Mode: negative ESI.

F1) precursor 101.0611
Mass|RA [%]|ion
57.0346|5|C3H5O- (loss of C2H4O)
60.0396|4|
101.0611|100|C5H9O2- (precursor)
What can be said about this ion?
Ion C5H9O2-, likely [M-H]- of C5H10O2; structure open. This scan alone may not settle the call. The spectrum may be mixed. tR 129 s. CE 40.
Candidates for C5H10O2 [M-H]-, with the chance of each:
- 10% isovalerate, CC(C)CC(=O)O
- 7% 2-methylbutanoate, CCC(C)C(=O)O
- 6% Pivalic acid, CC(C)(C)C(=O)O
- 77% not listed

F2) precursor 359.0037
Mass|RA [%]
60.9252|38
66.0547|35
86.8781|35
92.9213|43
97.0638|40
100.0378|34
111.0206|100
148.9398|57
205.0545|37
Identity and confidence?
Reads as inorganic or metal-containing ion. This scan alone may not settle the call. tR 135 s. CE 40.

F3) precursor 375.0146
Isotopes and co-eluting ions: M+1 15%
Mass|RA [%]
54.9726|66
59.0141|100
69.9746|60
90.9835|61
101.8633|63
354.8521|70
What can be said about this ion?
Reads as inorganic or metal-containing ion. tR 136 s. CE 40.

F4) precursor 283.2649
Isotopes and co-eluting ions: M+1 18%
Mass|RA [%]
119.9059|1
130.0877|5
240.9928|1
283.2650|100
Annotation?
Ion formula C18H35O2-; adduct and structure open. tR 138 s. CE 40.

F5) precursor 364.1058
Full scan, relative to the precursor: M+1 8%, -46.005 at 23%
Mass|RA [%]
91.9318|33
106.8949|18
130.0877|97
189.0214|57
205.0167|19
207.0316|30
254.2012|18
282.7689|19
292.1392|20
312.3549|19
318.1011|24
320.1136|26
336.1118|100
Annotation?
Tentative composition C18H14N5O4-. This scan alone may not settle the call. tR 138 s. CE 40.

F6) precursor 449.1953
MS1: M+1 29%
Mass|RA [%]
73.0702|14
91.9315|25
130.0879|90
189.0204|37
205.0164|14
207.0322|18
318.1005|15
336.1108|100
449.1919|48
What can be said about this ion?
Not annotated. tR 138 s. CE 40.

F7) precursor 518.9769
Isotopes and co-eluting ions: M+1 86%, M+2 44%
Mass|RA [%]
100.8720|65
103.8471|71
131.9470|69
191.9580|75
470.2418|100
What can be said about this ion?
Reads as inorganic or metal-containing ion. tR 139 s. CE 40.

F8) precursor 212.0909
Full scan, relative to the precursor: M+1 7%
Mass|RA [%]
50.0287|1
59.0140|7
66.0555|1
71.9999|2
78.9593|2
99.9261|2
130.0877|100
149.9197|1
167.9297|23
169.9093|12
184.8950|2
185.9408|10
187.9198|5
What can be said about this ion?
Unassigned. tR 140 s. CE 40.

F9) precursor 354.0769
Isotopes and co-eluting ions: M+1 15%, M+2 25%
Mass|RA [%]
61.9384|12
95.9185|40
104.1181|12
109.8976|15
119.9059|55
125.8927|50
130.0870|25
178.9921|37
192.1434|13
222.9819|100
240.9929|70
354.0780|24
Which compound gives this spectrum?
Reads as inorganic or metal-containing ion. tR 140 s. CE 40.

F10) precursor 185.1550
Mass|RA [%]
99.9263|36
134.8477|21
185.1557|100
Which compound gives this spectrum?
Tentative composition C11H21O2-. This scan alone may not settle the call. The spectrum may be mixed. tR 140 s. CE 40.

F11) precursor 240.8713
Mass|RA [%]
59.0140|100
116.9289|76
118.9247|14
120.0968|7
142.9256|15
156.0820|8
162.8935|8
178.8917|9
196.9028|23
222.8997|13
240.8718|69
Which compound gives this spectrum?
Reads as inorganic or metal-containing ion. The spectrum may be mixed. tR 141 s. CE 40.

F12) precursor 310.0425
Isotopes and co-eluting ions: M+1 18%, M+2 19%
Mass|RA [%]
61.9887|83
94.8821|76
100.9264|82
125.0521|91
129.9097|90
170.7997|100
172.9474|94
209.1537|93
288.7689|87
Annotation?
Reads as inorganic or metal-containing ion. tR 142 s. CE 40.

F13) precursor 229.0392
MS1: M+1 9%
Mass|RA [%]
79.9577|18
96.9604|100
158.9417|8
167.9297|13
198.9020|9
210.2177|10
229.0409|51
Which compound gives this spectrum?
Reads as inorganic or metal-containing ion. tR 145 s. CE 40.

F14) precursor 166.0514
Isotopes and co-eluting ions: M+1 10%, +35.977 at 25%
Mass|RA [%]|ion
108.0458|87|C6H6NO- (loss of C2H2O2)
136.0405|9|C7H6NO2- (loss of CH2O)
138.0565|100|C7H8NO2- (loss of CO)
166.0513|60|C8H8NO3- (precursor)
Annotation?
Tentatively Pyridoxal, Cc1ncc(CO)c(C=O)c1O (C8H9NO3, [M-H]-). Class: Pyridines and derivatives. tR 163 s. CE 40.
Candidates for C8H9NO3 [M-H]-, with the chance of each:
- 69% Pyridoxal, Cc1ncc(CO)c(C=O)c1O
- 7% 6-methyl-1,3-dihydrofuro[3,4-c]pyridine-3,7-diol, Cc1ncc2c(c1O)COC2O
- 4% 3-hydroxy-5-(hydroxymethyl)-4-methylpyridine-2-carbaldehyde, Cc1c(CO)cnc(C=O)c1O
- 20% not listed

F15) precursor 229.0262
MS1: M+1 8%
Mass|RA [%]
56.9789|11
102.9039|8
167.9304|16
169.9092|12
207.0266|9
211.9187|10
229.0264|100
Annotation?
Reads as inorganic or metal-containing ion. tR 176 s. CE 40.

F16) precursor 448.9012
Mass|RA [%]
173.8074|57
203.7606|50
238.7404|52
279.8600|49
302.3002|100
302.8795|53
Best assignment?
Reads as inorganic or metal-containing ion. tR 178 s. CE 40.

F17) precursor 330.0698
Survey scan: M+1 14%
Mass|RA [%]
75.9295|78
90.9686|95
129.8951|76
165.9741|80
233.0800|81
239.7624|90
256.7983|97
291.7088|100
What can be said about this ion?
Reads as inorganic or metal-containing ion. tR 184 s. CE 40.

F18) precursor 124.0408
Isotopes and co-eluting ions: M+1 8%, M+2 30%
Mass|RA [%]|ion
58.7119|19|
63.1249|17|
66.0350|47|C4H4N- (loss of C2H2O2)
94.0300|100|C5H4NO- (loss of CH2O)
103.4811|17|
124.0406|73|C6H6NO2- (precursor)
What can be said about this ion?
Ion formula C6H6NO2-; adduct and structure open. Class: Organooxygen compounds. tR 185 s. CE 40.

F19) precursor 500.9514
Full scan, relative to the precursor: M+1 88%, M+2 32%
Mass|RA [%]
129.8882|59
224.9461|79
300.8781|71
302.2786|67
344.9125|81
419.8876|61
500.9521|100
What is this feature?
Reads as inorganic or metal-containing ion. tR 191 s. CE 40.

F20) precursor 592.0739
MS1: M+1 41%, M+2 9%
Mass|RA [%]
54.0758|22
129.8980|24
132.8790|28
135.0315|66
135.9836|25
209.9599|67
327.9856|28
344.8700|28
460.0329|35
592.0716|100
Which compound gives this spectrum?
Reads as inorganic or metal-containing ion. tR 192 s. CE 40.

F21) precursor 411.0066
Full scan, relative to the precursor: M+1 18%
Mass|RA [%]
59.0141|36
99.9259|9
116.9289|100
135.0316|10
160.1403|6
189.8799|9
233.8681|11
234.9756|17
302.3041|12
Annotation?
Reads as inorganic or metal-containing ion. tR 194 s. CE 40.

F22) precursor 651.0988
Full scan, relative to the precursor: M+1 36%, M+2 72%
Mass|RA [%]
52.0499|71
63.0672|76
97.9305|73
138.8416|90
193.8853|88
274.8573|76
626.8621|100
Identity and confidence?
Reads as inorganic or metal-containing ion. tR 194 s. CE 40.

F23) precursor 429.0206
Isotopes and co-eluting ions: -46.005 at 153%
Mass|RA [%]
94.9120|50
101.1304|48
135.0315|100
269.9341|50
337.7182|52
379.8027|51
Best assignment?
Reads as inorganic or metal-containing ion. tR 203 s. CE 40.

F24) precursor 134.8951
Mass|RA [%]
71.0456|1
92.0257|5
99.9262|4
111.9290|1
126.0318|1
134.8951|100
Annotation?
Reads as inorganic or metal-containing ion. This scan alone may not settle the call. tR 204 s. CE 40.

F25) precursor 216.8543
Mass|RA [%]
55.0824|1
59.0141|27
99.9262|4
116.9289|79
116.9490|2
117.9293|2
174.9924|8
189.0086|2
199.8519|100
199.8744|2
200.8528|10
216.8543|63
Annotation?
Reads as inorganic or metal-containing ion. tR 204 s. CE 40.

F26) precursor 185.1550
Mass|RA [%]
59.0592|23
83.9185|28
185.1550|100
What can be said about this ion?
Ion formula C11H21O2-; adduct and structure open. This scan alone may not settle the call. The spectrum may be mixed. tR 207 s. CE 40.

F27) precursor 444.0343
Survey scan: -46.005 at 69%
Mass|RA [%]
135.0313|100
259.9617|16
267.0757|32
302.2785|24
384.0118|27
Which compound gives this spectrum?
No annotation. tR 209 s. CE 40.

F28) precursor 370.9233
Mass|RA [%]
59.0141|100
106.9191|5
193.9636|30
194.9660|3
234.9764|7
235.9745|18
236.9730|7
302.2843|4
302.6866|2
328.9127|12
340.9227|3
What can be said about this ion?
Reads as inorganic or metal-containing ion. tR 227 s. CE 40.

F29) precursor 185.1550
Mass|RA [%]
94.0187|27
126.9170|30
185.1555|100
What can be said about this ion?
Tentative composition C11H21O2-. This scan alone may not settle the call. The spectrum may be mixed. tR 228 s. CE 40.

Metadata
Organism: Mus musculus
Acquired on: Thermo Q Exactive HF hybrid Orbitrap
This injection: material: anterior cingulate cortex; genotype: FMR1 knockout; sample source: Anterior Cingulate Cortex
Project: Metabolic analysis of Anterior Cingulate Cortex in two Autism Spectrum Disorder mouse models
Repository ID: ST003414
